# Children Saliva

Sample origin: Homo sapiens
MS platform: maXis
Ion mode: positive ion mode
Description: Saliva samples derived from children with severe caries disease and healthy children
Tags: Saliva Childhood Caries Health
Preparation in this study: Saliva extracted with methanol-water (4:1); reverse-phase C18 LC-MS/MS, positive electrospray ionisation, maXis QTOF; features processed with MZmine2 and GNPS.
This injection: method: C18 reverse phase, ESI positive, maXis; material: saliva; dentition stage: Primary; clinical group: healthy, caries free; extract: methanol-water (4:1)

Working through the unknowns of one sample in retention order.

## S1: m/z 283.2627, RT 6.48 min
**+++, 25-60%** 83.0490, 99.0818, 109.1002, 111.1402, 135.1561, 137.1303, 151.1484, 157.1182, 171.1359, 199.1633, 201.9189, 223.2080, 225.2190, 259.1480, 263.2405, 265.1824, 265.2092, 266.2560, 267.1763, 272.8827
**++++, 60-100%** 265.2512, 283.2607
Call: Ion C18H35O2+, likely [M+H]+ of C18H34O2; structure open. Much of the strong signal is not assigned to this ion.

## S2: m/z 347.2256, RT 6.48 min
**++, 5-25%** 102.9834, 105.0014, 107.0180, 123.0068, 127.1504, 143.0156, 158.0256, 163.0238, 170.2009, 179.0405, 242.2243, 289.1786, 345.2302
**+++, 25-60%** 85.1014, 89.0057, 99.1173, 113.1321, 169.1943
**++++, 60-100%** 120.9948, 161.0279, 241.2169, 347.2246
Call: Best ion formula, uncertain: C18H35O4S+.
Fragment ions: 85.1014 C6H13+; 89.0057 C3H5OS+; 99.1173 C7H15+; 105.0014 C3H5O2S+; 113.1321 C8H17+; 120.9948 C3H5O3S+; 143.0156 C6H7O2S+; 169.1943 C12H25+; 241.2169 C15H29O2+; 347.2246 C18H35O4S+ (precursor)

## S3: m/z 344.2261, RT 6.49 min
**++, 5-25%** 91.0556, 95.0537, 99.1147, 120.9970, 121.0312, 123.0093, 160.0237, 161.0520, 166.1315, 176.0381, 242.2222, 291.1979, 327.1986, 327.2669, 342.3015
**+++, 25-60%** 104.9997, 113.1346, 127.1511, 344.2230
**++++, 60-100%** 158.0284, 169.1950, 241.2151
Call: Best ion formula, uncertain: C18H34NO3S+.
Fragment ions: 104.9997 C3H5O2S+; 121.0312 C4H9O2S+; 169.1950 C12H25+; 176.0381 C6H10NO3S+; 241.2151 C15H29O2+; 291.1979 C15H31O3S+ (loss of C3H3N); 327.1986 C18H31O3S+ (loss of NH3); 344.2230 C18H34NO3S+ (precursor)

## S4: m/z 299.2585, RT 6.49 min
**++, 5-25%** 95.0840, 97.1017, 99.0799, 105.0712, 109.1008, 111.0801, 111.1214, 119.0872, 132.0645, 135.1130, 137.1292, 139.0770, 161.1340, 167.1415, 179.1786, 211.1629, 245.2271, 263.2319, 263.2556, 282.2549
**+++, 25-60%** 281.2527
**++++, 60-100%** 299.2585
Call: The ion is C18H35O3+.

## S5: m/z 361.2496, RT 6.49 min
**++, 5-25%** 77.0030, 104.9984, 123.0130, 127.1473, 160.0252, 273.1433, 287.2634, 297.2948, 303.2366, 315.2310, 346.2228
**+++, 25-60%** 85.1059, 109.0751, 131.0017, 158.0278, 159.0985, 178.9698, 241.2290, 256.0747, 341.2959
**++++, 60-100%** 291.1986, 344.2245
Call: Best ion formula, uncertain: C21H33N2O3+.

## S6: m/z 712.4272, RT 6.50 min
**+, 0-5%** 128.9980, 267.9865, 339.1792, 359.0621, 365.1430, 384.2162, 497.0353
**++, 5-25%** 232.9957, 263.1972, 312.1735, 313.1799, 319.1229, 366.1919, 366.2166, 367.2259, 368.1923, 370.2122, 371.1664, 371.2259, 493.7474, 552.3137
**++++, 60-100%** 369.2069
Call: Best ion formula, uncertain: C37H62NO12+.
Fragment ions: 312.1735 C23H22N+; 313.1799 C20H25O3+; 319.1229 C10H23O11+; 339.1792 C18H27O6+; 359.0621 C14H15O11+; 365.1430 C15H25O10+; 366.1919 C19H28NO6+; 367.2259 C24H31O3+; 368.1923 C15H30NO9+; 369.2069 C23H29O4+; 371.2259 C16H35O9+; 384.2162 C23H30NO4+

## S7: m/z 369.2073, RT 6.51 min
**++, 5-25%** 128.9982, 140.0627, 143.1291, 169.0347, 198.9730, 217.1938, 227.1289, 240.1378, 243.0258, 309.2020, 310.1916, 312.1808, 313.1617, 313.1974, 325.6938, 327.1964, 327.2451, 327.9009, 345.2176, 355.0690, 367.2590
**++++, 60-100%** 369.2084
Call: Best ion formula, uncertain: C18H34NaO4S+. Another ion of the same compound would help confirm this.

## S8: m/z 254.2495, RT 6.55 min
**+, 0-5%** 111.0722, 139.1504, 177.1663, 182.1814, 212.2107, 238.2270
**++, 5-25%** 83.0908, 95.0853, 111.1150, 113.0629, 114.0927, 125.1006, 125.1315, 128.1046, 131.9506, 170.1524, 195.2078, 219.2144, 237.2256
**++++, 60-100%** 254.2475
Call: The ion is C16H32NO+. This scan alone may not settle the call.

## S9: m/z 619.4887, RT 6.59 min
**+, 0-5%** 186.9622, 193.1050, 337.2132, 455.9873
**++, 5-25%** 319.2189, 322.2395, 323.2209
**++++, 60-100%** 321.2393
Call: Best ion formula, uncertain: C36H68NaO6+.
Fragment ions: 321.2393 C18H34NaO3+

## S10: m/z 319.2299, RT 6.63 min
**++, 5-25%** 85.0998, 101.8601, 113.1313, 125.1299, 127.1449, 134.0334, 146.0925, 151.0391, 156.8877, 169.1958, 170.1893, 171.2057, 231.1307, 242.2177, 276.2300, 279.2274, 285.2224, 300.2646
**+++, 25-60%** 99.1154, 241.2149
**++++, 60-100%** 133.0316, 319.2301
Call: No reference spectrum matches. Ranked ion formulas (unconfirmed): C17H35O3S+ (score 0.45, explains 43%). Small ions: 169.1958 C12H25+, 113.1313 C8H17+.

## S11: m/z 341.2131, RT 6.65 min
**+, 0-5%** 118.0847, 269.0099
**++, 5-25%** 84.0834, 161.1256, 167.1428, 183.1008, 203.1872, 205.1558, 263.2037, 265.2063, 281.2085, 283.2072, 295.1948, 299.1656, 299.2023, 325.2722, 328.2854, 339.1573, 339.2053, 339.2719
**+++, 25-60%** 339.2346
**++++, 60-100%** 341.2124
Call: Best ion formula, uncertain: C22H29O3+. This scan alone may not settle the call.

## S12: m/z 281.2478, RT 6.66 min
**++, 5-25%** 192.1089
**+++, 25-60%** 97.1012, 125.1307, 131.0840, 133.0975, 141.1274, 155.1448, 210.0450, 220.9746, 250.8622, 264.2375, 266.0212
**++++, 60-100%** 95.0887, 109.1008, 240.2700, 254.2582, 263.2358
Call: The ion is C18H33O2+.

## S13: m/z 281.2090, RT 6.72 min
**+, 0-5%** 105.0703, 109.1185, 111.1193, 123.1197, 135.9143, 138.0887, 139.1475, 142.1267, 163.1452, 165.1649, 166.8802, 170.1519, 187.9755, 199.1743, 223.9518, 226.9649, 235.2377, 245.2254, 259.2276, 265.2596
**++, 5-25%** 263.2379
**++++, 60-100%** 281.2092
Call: Best ion formula, uncertain: C15H30NaO3+. Another ion of the same compound would help confirm this.

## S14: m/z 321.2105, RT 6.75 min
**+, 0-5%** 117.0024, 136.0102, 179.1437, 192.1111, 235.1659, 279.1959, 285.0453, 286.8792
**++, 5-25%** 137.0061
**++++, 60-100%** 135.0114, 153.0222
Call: Best ion formula, uncertain: C16H33O4S+.
Candidates for C16H32O4S [M+H]+, with the chance of each: 0.07 3-dodecylsulfonyl-2-methylpropanoic acid, CCCCCCCCCCCCS(=O)(=O)CC(C)C(=O)O; 0.06 4-dodecylsulfonylbutanoic acid, CCCCCCCCCCCCS(=O)(=O)CCCC(=O)O; 0.87 not listed
Fragment ions: 135.0114 C4H7O3S+; 153.0222 C4H9O4S+

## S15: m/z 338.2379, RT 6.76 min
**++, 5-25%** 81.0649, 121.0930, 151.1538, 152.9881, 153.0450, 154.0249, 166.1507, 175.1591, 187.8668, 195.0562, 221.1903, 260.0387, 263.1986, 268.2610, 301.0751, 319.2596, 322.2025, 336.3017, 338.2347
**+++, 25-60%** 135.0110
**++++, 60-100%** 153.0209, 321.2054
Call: Best ion formula, uncertain: C16H36NO4S+. This scan alone may not settle the call.

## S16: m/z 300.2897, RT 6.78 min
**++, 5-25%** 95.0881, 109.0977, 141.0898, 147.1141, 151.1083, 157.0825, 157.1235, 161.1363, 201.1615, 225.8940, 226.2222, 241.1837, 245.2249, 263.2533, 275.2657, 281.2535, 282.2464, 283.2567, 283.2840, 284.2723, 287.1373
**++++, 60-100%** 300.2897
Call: Best ion formula, uncertain: C18H38NO2+.

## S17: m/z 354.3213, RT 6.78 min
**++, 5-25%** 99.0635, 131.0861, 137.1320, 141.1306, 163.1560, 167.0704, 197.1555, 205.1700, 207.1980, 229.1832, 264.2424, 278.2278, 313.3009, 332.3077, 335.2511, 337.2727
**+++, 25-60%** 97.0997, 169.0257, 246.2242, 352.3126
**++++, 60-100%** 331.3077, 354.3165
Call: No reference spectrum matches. Formula: undetermined. Small ions: 163.1560 C6H19N4O+, 137.1320 C10H17+, 131.0861 C10H11+.

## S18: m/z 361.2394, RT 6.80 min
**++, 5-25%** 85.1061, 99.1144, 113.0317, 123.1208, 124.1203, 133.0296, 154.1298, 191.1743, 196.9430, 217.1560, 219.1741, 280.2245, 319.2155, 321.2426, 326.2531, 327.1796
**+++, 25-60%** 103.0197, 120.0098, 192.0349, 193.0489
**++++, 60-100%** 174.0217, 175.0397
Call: The ion is C22H33O4+. This scan alone may not settle the call. Much of the strong signal is not assigned to this ion.

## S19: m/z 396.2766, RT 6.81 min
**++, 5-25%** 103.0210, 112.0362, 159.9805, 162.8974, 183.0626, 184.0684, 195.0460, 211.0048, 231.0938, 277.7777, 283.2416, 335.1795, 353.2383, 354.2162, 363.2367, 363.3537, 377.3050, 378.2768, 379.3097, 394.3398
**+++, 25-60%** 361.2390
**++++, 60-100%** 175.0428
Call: Best ion formula, uncertain: C22H38NO5+. This scan alone may not settle the call.

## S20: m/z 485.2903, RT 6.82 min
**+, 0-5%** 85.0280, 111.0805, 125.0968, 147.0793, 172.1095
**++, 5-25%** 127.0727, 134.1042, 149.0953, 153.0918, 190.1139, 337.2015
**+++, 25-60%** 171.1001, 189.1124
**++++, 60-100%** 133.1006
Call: [M+H]+ of C29H40O6; best candidate, uncertain: CCCc1ccc(C2OC(C(O)CO)C3OC(c4ccc(CCC)cc4)OC(CCC)C3O2)cc1. Class: Benzene and substituted derivatives.
Candidates for C29H40O6 [M+H]+, with the chance of each: 0.69 CCCc1ccc(C2OC(C(O)CO)C3OC(c4ccc(CCC)cc4)OC(CCC)C3O2)cc1; 0.31 not listed
Fragment ions: 111.0805 C7H11O+; 125.0968 C8H13O+; 133.1006 C10H13+; 147.0793 C10H11O+; 149.0953 C10H13O+; 153.0918 C9H13O2+; 189.1124 C9H17O4+; 337.2015 C19H29O5+

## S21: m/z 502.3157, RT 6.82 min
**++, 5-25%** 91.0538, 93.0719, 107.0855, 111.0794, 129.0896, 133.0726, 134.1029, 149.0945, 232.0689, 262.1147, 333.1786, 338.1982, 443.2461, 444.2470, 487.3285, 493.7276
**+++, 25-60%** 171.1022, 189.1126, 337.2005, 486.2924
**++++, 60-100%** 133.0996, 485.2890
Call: Best ion formula, uncertain: C29H44NO6+. This scan alone may not settle the call.
Fragment ions: 91.0538 C7H7+; 107.0855 C8H11+; 111.0794 C7H11O+; 171.1022 C9H15O3+; 189.1126 C9H17O4+; 337.2005 C19H29O5+; 338.1982 C18H28NO5+; 485.2890 C29H41O6+ (loss of NH3)

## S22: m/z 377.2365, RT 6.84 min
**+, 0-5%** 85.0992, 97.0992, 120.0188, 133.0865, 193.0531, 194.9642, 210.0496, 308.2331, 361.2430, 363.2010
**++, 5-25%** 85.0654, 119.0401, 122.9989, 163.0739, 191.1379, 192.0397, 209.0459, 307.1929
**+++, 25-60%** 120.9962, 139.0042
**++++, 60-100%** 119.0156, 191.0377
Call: Ion C19H37O5S+, likely [M+H]+ of C19H36O5S; structure open.
Fragment ions: 85.0654 C5H9O+; 119.0156 C4H7O2S+; 120.9962 C3H5O3S+; 191.0377 C7H11O4S+; 193.0531 C7H13O4S+; 307.1929 C15H31O4S+ (loss of C4H6O)
